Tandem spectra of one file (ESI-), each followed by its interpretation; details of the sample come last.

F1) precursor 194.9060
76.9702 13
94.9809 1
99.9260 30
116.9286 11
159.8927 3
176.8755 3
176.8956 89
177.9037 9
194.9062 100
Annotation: Reads as inorganic or metal-containing ion. Estimated probability 0.80. RT = 702 s Collision energy 77.

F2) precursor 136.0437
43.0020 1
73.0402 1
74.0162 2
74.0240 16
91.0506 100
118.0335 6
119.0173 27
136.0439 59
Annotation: Neutral losses: NH3 to 119.0173. Main product ions: 119.0173 C4H7O2S-, 118.0335 C4H8NOS-, 74.0240 C2H4NO2-. Best ion formula, uncertain: C4H10NO2S-. RT = 701 s Collision energy 77.

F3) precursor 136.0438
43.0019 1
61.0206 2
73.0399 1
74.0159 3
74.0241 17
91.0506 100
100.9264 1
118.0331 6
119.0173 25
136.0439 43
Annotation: Neutral losses: NH3 to 119.0173. Peaks explained: 119.0173 C4H7O2S-, 118.0331 C4H8NOS-, 74.0241 C2H4NO2-. Best ion formula, uncertain: C4H10NO2S-. RT = 704 s Collision energy 77.

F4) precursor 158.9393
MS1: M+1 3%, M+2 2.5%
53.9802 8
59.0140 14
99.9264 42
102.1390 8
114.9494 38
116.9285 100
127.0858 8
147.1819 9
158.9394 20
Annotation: Reads as inorganic or metal-containing ion. Estimated probability 0.80. RT = 701 s Collision energy 77.

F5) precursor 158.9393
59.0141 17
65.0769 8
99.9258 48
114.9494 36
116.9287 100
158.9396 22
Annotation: Reads as inorganic or metal-containing ion. Estimated probability 0.80. RT = 705 s Collision energy 77.

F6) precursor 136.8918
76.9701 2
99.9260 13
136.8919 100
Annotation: Reads as inorganic or metal-containing ion. This scan alone may not settle the call. Estimated probability 0.78. RT = 706 s Collision energy 77.

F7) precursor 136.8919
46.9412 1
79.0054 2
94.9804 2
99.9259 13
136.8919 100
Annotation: Reads as inorganic or metal-containing ion. Estimated probability 0.65. RT = 702 s Collision energy 77.

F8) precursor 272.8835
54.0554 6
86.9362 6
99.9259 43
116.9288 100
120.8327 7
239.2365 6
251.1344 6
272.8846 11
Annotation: Reads as inorganic or metal-containing ion. This scan alone may not settle the call. Estimated probability 0.78. RT = 704 s Collision energy 77.

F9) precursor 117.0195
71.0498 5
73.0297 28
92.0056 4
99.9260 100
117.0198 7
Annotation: The ion is C4H5O4-. This scan alone may not settle the call. The spectrum may be mixed. RT = 702 s Collision energy 77.

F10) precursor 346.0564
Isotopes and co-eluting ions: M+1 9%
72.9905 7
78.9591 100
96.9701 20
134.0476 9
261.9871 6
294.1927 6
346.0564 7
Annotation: Likely adenosine 5'-monophosphate, Nc1ncnc2c1ncn2C1OC(COP(=O)(O)O)C(O)C1O (C10H14N5O7P, [M-H]-). Class: Purine nucleotides. Estimated probability 0.84. RT = 704 s Collision energy 77.
Ranked candidates for C10H14N5O7P [M-H]-: adenosine 5'-monophosphate, Nc1ncnc2c1ncn2C1OC(COP(=O)(O)O)C(O)C1O 84%; something else 16%

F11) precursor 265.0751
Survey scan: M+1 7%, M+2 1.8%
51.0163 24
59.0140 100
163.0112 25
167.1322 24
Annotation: The ion is C10H17O6S-. This scan alone may not settle the call. Estimated probability 0.92. RT = 704 s Collision energy 77.

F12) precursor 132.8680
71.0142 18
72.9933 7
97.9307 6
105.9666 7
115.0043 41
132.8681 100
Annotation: No confident match or formula. The spectrum may be mixed. RT = 701 s Collision energy 77.

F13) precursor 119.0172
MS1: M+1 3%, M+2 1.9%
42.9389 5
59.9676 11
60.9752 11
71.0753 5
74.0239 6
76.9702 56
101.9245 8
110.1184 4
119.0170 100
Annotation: Neutral losses: C3H6 to 76.9702. Assigned ions: 76.9702 CHO2S-, 60.9752 CHOS-. Best ion formula, uncertain: C4H7O2S-. Class: Sulfonyls. Estimated probability 0.51. RT = 704 s Collision energy 77.

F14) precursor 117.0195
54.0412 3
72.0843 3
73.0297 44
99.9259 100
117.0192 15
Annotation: Neutral losses: CO2 to 73.0297. The ion is C4H5O4-. The spectrum may be mixed. RT = 706 s Collision energy 77.

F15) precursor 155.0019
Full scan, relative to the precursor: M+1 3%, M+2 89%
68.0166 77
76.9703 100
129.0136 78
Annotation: The ion is C3H7O5S-. This scan alone may not settle the call. RT = 707 s Collision energy 77.

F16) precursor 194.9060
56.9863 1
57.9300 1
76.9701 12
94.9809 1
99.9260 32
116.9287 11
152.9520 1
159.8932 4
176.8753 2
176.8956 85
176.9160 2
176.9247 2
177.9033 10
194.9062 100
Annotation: Reads as inorganic or metal-containing ion. Estimated probability 0.80. RT = 705 s Collision energy 77.

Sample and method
Acquired on: Thermo Orbitrap Exploris 240
Sample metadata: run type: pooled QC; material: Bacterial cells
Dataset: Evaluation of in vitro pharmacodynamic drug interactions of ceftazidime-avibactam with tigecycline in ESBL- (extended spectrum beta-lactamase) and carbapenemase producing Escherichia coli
